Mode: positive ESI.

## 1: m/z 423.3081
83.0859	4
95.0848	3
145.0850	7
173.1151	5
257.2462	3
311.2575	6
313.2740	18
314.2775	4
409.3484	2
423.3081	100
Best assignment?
Best ion formula, uncertain: C23H44NaO5+. Eluted at 9.6 min.
Peak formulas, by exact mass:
  83.0859 C6H11+
  95.0848 C7H11+
  145.0850 C7H13O3+
  257.2462 C16H33O2+ (loss of C7H11NaO3)
  311.2575 C19H35O3+ (loss of C4H9NaO2)
  313.2740 C19H37O3+ (loss of C4H7NaO2)
  423.3081 C23H44NaO5+ precursor

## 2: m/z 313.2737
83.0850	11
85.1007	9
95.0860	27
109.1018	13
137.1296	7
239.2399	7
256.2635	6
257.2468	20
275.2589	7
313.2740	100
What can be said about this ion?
Likely the lipid MG 16:0 (C19H38O4, [M+H-H2O]+). (p = 0.73). Eluted at 8.3 min.
Peak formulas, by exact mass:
  83.0850 C6H11+
  85.1007 C6H13+
  95.0860 C7H11+
  109.1018 C8H13+
  257.2468 C16H33O2+ (loss of C3H4O)
  313.2740 C19H37O3+ precursor

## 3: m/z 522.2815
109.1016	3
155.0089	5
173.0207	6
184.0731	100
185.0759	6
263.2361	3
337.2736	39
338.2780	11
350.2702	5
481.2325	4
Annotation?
Tentatively the lipid LPS 18:2 (C24H44NO9P, [M+H]+). (p = 0.65). Eluted at 6.7 min.
Peak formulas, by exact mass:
  173.0207 C3H10O6P+
  184.0731 C5H15NO4P+
  337.2736 C21H37O3+ (loss of C3H8NO6P)

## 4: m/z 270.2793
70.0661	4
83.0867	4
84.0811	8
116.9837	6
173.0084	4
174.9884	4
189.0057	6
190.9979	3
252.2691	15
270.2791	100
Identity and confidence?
Composition C17H36NO+; not identified further. Eluted at 9.5 min.

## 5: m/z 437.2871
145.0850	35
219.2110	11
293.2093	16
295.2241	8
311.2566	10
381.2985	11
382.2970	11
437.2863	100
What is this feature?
Best ion formula, uncertain: C23H42NaO6+. Eluted at 8.0 min.
Peak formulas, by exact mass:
  145.0850 C7H13O3+
  219.2110 C16H27+
  295.2241 C16H32NaO3+ (loss of C7H10O3)
  311.2566 C19H35O3+ (loss of C4H7NaO3)
  437.2863 C23H42NaO6+ precursor

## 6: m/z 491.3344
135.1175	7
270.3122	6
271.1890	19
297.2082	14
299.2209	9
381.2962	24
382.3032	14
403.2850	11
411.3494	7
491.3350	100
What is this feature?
Best ion formula, uncertain: C27H48NaO6+. (p = 0.66). Eluted at 10.0 min.
Peak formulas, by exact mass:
  135.1175 C10H15+
  271.1890 C15H27O4+
  299.2209 C17H31O4+ (loss of C10H17NaO2)
  381.2962 C21H42NaO4+ (loss of C6H6O2)
  403.2850 C25H39O4+ (loss of C2H9NaO2)
  491.3350 C27H48NaO6+ precursor

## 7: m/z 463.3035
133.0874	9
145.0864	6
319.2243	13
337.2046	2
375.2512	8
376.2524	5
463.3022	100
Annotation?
Best ion formula, uncertain: C25H44NaO6+. (p = 0.72). Eluted at 8.1 min.
Peak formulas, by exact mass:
  145.0864 C7H13O3+
  319.2243 C18H32NaO3+ (loss of C7H12O3)
  463.3022 C25H44NaO6+ precursor

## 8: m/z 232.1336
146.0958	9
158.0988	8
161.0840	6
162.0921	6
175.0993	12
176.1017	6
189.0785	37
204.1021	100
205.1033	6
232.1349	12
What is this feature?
Ion C14H18NO2+, likely [M+H]+ of C14H17NO2; structure open. (p = 0.71). Eluted at 5.2 min.
Peak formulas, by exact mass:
  146.0958 C10H12N+ (loss of C4H6O2)
  175.0993 C11H13NO+•
  189.0785 C11H11NO2+•
  204.1021 C12H14NO2+ (loss of C2H4)
  232.1349 C14H18NO2+ precursor
Possible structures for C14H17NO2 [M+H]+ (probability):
  6-ethoxy-2,2,4-trimethylquinolin-8-one, CCOC1=CC(=O)C2=NC(C)(C)C=C(C)C2=C1, p=14%
  other, p=86%

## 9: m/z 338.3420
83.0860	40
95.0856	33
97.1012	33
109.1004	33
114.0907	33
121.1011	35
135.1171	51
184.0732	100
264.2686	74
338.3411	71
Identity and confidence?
Small ions: 135.1171 C10H15+, 121.1011 C9H13+, 114.0907 C6H12NO+, 109.1004 C8H13+, 97.1012 C7H13+, 95.0856 C7H11+. No confident formula. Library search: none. Eluted at 9.7 min.

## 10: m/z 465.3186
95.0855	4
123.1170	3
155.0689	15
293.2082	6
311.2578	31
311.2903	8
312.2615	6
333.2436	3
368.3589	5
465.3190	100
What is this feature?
Small ions: 123.1170 C9H15+, 95.0855 C7H11+. No confident formula. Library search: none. Eluted at 8.7 min.

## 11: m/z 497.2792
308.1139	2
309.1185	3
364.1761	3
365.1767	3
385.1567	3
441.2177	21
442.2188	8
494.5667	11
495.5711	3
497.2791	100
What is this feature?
Best ion formula, uncertain: C32H37N2O3+. This scan alone may not settle the call. Eluted at 8.2 min.

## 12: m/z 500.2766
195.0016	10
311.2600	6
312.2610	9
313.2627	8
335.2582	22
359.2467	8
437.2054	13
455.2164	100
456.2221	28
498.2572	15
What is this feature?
Composition C28H34N7O2+; not identified further. Eluted at 6.5 min.

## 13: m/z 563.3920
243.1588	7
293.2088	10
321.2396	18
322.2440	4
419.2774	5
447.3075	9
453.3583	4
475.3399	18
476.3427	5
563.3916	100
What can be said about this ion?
No confident formula. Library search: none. Eluted at 9.9 min.

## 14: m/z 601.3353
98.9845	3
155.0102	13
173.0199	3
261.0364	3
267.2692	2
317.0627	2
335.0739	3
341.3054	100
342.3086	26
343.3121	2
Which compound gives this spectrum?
Likely the lipid LPI 18:0 (C27H53O12P, [M+H]+). (p = 0.78). Eluted at 7.4 min.
Peak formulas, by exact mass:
  155.0102 C3H8O5P+
  341.3054 C21H41O3+

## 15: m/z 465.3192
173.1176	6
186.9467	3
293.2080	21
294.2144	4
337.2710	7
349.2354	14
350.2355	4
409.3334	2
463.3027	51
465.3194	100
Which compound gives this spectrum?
Best ion formula, uncertain: C25H46NaO6+. Eluted at 8.4 min.

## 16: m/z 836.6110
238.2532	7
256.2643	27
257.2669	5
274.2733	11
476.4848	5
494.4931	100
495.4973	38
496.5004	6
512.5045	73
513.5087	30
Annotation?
Likely the lipid Hex2Cer 32:0;O2 (C44H85NO13, [M+H]+). (p = 0.73). Eluted at 9.7 min.
Peak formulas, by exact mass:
  238.2532 C16H32N+
  274.2733 C16H36NO2+
  494.4931 C32H64NO2+
  512.5045 C32H66NO3+

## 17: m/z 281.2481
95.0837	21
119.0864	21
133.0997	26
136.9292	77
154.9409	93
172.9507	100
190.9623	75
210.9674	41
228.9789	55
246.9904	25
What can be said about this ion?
No confident formula. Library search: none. Eluted at 7.1 min.

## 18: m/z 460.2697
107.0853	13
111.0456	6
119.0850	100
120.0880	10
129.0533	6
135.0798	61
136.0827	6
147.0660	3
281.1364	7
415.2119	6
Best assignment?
Ion C26H38NO6+, likely [M+NH4]+ of C26H34O6; structure open. This scan alone may not settle the call. (p = 0.87). Eluted at 6.3 min.
Peak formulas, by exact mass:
  107.0853 C8H11+
  119.0850 C9H11+
  135.0798 C9H11O+
  415.2119 C24H31O6+ (loss of C2H7N)

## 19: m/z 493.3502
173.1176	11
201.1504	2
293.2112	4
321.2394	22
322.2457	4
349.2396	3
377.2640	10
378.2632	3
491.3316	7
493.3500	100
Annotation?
Ion C27H50NaO6+, likely [M+Na]+ of C27H50O6; structure open. Likely class: Glycerolipids. (p = 0.85). Eluted at 9.0 min.
Peak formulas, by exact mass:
  173.1176 C9H17O3+
  293.2112 C18H29O3+
  321.2394 C18H34NaO3+ (loss of C9H16O3)
  493.3500 C27H50NaO6+ precursor

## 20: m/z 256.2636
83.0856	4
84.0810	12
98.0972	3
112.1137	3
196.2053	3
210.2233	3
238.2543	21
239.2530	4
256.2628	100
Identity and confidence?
Composition C16H34NO+; not identified further. This scan alone may not settle the call. Eluted at 9.2 min.

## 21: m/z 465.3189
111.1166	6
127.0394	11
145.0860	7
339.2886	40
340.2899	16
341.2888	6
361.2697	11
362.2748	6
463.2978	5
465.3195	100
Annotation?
Small ions: 145.0860 C7H13O3+, 111.1166 C8H15+. No confident formula. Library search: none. Eluted at 8.8 min.

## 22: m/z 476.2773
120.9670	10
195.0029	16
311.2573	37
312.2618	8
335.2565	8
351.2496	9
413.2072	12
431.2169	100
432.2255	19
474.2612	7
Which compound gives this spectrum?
Composition C23H43NO7P+; not identified further. This scan alone may not settle the call. Eluted at 6.6 min.

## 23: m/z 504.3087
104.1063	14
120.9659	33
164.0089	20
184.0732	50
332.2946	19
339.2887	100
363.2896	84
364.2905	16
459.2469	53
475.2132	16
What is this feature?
Best ion formula, uncertain: C25H47NO7P+. (p = 0.66). Eluted at 7.0 min.
Peak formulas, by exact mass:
  104.1063 C5H14NO+
  184.0732 C5H15NO4P+
  332.2946 C22H38NO+ (loss of C3H9O6P)
  339.2887 C21H39O3+ (loss of C4H8NO4P)
  363.2896 C23H39O3+ (loss of C2H8NO4P)

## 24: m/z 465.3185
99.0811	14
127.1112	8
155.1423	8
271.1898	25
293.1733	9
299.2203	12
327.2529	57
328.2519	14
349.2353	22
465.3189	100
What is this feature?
Best ion formula, uncertain: C25H46NaO6+. Eluted at 9.9 min.
Peak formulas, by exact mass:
  99.0811 C6H11O+
  127.1112 C8H15O+
  155.1423 C10H19O+
  271.1898 C15H27O4+ (loss of C10H19NaO2)
  299.2203 C17H31O4+ (loss of C8H15NaO2)
  327.2529 C19H35O4+ (loss of C6H11NaO2)
  349.2353 C19H34NaO4+ (loss of C6H12O2)
  465.3189 C25H46NaO6+ precursor

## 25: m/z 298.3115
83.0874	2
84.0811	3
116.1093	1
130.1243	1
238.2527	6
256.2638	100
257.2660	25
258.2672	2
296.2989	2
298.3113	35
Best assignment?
Ion C19H40NO+, likely [M+H]+ of C19H39NO; structure open. (p = 0.88). Eluted at 9.2 min.
Peak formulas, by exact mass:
  238.2527 C16H32N+ (loss of C3H8O)
  256.2638 C16H34NO+ (loss of C3H6)
  298.3113 C19H40NO+ precursor

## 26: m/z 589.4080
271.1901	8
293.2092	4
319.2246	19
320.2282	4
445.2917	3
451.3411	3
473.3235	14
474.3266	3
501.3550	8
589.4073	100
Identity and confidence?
Best ion formula, uncertain: C33H58NaO7+. Eluted at 10.0 min.
Peak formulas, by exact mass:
  271.1901 C15H27O4+
  293.2092 C16H30NaO3+
  319.2246 C18H32NaO3+
  445.2917 C25H42NaO5+ (loss of C8H16O2)
  451.3411 C27H47O5+ (loss of C6H11NaO2)
  473.3235 C27H46NaO5+ (loss of C6H12O2)
  589.4073 C33H58NaO7+ precursor

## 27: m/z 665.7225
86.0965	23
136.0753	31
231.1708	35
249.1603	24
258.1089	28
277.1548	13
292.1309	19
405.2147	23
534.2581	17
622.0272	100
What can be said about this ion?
Small ions: 136.0753 C8H10NO+, 86.0965 C5H12N+. Possible markers: 136.0753 (tyrosine immonium), 86.0965 (leucine or isoleucine immonium). No confident formula. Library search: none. Eluted at 5.0 min.

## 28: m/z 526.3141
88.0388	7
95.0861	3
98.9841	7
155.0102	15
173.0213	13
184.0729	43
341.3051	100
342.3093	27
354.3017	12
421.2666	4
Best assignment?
Tentatively the lipid LPS 18:0 (C24H48NO9P, [M+H]+). (p = 0.57). Eluted at 7.5 min.
Peak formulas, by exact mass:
  88.0388 C3H6NO2+
  98.9841 H4O4P+
  155.0102 C3H8O5P+
  173.0213 C3H10O6P+
  184.0729 C5H15NO4P+
  341.3051 C21H41O3+ (loss of C3H8NO6P)

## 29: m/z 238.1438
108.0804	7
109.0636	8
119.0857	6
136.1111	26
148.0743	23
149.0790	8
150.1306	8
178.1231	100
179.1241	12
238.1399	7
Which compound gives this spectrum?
Ion C13H20NO3+, likely [M+H]+ of C13H19NO3; structure open. (p = 0.85). Eluted at 5.4 min.
Peak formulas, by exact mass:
  108.0804 C7H10N+ (loss of C6H10O3)
  109.0636 C7H9O+ (loss of C6H11NO2)
  119.0857 C9H11+ (loss of C4H9NO3)
  136.1111 C9H14N+ (loss of C4H6O3)
  178.1231 C11H16NO+ (loss of C2H4O2)

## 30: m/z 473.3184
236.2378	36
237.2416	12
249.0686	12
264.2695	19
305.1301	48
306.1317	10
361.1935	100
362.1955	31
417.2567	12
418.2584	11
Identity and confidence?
Composition C29H46O3P+; not identified further. This scan alone may not settle the call. Eluted at 9.8 min.

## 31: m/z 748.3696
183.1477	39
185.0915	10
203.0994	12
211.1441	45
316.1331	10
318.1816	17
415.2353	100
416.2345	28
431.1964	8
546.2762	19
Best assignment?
Tentatively CSCCC(NC(=O)C(NC(=O)C(N)C(C)O)C(C)O)C(=O)N1CCCC1C(=O)NC(CC(C)C)C(=O)NC(Cc1c[nH]c2ccccc12)C(=O)O or a related isomer (C35H53N7O9S, [M+H]+). (p = 0.56). Eluted at 4.4 min.
Peak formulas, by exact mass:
  185.0915 C8H13N2O3+
  211.1441 C11H19N2O2+
  546.2762 C32H40N3O3S+
Possible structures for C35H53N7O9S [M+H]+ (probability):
  CSCCC(NC(=O)C(NC(=O)C(N)C(C)O)C(C)O)C(=O)N1CCCC1C(=O)NC(CC(C)C)C(=O)NC(Cc1c[nH]c2ccccc12)C(=O)O, p=56%
  CCC(C)C(NC(=O)C1CCCN1C(=O)C(CCSC)NC(=O)C(NC(=O)C(N)C(C)O)C(C)O)C(=O)NC(Cc1c[nH]c2ccccc12)C(=O)O (in silico), p=5%
  other, p=39%

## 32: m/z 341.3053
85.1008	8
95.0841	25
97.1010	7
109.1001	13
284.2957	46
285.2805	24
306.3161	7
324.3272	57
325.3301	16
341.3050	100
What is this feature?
Small ions: 97.1010 C7H13+, 85.1008 C6H13+. No confident formula. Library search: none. Eluted at 9.0 min.

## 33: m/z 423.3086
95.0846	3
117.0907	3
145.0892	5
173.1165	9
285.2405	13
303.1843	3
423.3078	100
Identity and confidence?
Best ion formula, uncertain: C23H44NaO5+. This scan alone may not settle the call. Eluted at 9.5 min.

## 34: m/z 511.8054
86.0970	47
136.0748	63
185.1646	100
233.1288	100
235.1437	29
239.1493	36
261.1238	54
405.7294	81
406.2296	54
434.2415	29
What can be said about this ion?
No confident formula. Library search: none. Eluted at 4.4 min.

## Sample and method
Source given for the study: food metagenome
Acquired on: maXis
This injection: material: beverage; food category: beverage_nonalcoholic; extract: ethanol-water (9:1); setting: liquid; method: C18 reverse phase UHPLC, ESI positive, Bruker maXis impact HD
Title: GFOP - Food - Beverage - Data set 1
Tags: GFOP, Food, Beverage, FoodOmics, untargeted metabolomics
